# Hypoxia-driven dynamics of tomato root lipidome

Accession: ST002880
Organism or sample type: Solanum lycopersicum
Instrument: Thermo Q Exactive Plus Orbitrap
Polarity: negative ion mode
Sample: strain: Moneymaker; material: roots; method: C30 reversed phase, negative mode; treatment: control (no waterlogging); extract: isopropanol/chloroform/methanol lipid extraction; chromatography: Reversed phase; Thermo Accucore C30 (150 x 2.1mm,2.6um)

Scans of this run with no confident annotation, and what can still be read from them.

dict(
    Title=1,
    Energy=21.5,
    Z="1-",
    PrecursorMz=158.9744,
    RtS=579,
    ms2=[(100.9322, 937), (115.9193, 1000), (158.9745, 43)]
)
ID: Likely inorganic or metal-containing ion. Estimated probability 0.80.

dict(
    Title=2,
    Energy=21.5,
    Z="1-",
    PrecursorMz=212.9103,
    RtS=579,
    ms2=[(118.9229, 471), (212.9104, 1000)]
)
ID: Likely inorganic or metal-containing ion. Estimated probability 0.80.

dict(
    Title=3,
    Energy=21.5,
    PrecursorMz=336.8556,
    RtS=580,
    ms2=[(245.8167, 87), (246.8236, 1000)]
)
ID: Likely inorganic or metal-containing ion. Estimated probability 0.80.

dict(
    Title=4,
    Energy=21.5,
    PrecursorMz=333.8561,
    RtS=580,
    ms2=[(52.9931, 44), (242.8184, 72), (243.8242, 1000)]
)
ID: Likely inorganic or metal-containing ion. Estimated probability 0.80.

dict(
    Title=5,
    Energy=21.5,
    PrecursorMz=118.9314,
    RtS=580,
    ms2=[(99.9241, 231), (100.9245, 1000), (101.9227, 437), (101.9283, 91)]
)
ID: Likely inorganic or metal-containing ion. Estimated probability 0.80. The spectrum may be mixed.

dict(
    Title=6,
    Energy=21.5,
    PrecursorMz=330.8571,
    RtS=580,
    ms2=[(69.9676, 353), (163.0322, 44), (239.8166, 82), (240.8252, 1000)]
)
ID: Likely inorganic or metal-containing ion. A better scan would help confirm this. Estimated probability 0.78.

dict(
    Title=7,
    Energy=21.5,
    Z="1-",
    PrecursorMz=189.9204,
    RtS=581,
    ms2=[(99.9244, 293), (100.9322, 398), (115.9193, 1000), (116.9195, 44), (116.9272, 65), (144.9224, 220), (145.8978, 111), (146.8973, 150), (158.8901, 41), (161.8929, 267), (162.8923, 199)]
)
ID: Likely inorganic or metal-containing ion. Estimated probability 0.80.

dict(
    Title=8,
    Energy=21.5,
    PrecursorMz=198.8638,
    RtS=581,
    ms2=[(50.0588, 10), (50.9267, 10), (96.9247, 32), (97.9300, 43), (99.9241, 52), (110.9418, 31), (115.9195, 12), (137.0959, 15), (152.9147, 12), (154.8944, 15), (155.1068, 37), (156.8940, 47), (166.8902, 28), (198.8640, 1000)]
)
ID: Likely inorganic or metal-containing ion. Estimated probability 0.80.

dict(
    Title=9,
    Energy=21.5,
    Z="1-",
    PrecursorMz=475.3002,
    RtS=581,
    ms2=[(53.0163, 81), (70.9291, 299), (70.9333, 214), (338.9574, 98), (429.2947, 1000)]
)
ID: Losses from the precursor: CH2O2 to 429.2947. Tentative formulas, best first: C27H43N2O3S-, score 0.16.

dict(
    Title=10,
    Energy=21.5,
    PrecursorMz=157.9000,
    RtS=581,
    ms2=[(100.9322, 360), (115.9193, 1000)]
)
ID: Likely inorganic or metal-containing ion. Estimated probability 0.80.

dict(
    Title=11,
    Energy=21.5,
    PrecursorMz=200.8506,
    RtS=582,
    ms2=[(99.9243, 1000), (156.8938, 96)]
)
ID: Likely inorganic or metal-containing ion. A better scan would help confirm this. Estimated probability 0.74. The spectrum may be mixed.

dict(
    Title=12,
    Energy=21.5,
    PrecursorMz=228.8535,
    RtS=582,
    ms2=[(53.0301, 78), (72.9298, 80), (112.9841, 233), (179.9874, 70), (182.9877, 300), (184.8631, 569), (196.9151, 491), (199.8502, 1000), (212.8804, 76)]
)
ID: Likely inorganic or metal-containing ion. Estimated probability 0.80. The spectrum may be mixed.

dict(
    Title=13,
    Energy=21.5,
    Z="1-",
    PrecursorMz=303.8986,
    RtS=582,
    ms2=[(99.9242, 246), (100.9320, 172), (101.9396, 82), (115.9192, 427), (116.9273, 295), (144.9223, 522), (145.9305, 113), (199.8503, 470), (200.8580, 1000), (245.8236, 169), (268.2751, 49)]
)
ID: Likely inorganic or metal-containing ion. Estimated probability 0.80.

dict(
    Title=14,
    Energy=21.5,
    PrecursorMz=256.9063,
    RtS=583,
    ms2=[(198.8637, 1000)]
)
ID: Likely inorganic or metal-containing ion. A better scan would help confirm this. Estimated probability 0.78.

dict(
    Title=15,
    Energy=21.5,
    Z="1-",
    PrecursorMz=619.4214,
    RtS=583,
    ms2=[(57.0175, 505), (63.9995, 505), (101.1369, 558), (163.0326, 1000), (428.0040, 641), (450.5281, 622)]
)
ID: Ion formula probably C36H59O8-. A better scan would help confirm this. Much of the strong signal is not assigned to this ion.

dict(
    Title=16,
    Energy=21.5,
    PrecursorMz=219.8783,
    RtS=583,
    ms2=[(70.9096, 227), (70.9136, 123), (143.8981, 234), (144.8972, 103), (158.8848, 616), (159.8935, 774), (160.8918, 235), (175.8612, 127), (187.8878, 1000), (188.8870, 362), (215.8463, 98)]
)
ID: Likely inorganic or metal-containing ion. Estimated probability 0.80.

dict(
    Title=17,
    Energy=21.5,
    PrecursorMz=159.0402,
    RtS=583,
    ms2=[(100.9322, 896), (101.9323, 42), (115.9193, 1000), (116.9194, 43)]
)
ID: Likely inorganic or metal-containing ion. Estimated probability 0.80. The spectrum may be mixed.

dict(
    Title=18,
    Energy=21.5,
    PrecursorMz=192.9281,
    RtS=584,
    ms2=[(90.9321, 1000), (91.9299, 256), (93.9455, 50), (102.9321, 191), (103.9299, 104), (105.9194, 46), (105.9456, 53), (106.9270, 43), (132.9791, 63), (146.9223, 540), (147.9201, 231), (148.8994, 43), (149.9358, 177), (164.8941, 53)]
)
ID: Likely inorganic or metal-containing ion. Estimated probability 0.80.

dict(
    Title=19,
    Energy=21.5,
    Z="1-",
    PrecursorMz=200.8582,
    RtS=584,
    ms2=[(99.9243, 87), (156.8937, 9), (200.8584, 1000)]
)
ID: Likely inorganic or metal-containing ion. A better scan would help confirm this. Estimated probability 0.78.

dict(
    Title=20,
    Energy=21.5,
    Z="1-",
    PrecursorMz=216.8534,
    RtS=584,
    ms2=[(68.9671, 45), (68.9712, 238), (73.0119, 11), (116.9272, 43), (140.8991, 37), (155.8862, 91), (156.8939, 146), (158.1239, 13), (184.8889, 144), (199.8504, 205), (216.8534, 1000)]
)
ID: Likely inorganic or metal-containing ion. Estimated probability 0.80.

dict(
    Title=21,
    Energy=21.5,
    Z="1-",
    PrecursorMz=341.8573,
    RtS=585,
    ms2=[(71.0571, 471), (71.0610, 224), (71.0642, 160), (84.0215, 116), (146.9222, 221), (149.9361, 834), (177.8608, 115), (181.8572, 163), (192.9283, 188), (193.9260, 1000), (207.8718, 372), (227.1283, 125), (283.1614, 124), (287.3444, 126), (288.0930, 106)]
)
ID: Likely inorganic or metal-containing ion. Estimated probability 0.80.

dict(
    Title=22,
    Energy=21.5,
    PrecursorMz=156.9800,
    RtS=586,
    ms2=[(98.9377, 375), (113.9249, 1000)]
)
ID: Likely inorganic or metal-containing ion. Estimated probability 0.80.
